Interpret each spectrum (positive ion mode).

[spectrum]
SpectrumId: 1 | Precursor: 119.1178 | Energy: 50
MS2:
51.9510   82
58.0653   94 C3H8N+ (C2H7NO lost)
72.0807   100 C4H10N+ (CH5NO lost)
Interpretation: C5H15N2O+; most likely C5H14N2O as [M+H]+. No structure assigned. Class: Organonitrogen compounds. Confidence 0.89. Elutes at 7.9 min.

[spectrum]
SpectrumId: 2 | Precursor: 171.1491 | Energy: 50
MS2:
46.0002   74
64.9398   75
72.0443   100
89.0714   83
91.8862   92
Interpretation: Tentative composition C9H19N2O+. Much of the strong signal is not assigned to this ion. Elutes at 7.9 min.

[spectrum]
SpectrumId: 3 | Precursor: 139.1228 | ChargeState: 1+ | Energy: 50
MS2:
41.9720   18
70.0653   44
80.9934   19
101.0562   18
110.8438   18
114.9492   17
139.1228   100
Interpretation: Tentative composition C8H15N2+. The spectrum may be mixed. Elutes at 7.9 min.

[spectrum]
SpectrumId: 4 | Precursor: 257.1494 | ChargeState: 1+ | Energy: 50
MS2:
70.0651   71 C4H8N+
91.0010   52
98.0605   61 C5H8NO+
98.0965   100 C6H12N+
Interpretation: C12H21N2O4+; most likely C12H20N2O4 as [M+H]+. No structure assigned. Class: Carboxylic acids and derivatives. A better scan would help confirm this. Confidence 0.71. Elutes at 7.9 min.
Ranked candidates for C12H20N2O4 [M+H]+: CCC(C)C(NC(=O)CN1CCCC1=O)C(=O)O: 9%; CC(C)CC(NC(=O)C1CCCN1C=O)C(=O)O (in silico): 5%; CCC(C)C(NC(=O)C1CCCN1C=O)C(=O)O (in silico): 5%; CC(C)CC(NC(=O)CN1CCCC1=O)C(=O)O: 3%; something else: 78%

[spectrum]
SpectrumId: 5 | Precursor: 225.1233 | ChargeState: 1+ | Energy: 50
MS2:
58.0651   100 C3H8N+
74.9008   57
82.0810   56
84.0442   92 C4H6NO+
86.0597   60 C4H8NO+
86.0966   95 C5H12N+
127.0366   53
137.1363   49
209.1522   53
Interpretation: Ion formula C11H17N2O3+; adduct and structure open. A better scan would help confirm this. Confidence 0.97. Elutes at 7.9 min.

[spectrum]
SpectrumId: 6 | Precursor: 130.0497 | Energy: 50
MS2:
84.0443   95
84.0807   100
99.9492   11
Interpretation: Ion formula C5H8NO3+; adduct and structure open. Elutes at 7.9 min.

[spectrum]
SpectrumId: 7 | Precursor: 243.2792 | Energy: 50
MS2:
84.0807   99 C5H10N+
86.0969   87 C5H12N+
95.0603   68
98.0601   74
99.0938   58
148.8609   68
226.2528   100 C15H32N+ (NH3 lost)
Interpretation: Tentative composition C15H35N2+. Confidence 0.83. The spectrum may be mixed. Elutes at 7.9 min.

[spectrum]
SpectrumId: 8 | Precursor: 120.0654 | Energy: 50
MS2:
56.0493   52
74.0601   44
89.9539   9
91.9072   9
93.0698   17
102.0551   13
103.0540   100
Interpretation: Ion formula C4H10NO3+; adduct and structure open. Elutes at 7.9 min.

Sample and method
Instrument: Thermo Orbitrap Exploris 240
Sample: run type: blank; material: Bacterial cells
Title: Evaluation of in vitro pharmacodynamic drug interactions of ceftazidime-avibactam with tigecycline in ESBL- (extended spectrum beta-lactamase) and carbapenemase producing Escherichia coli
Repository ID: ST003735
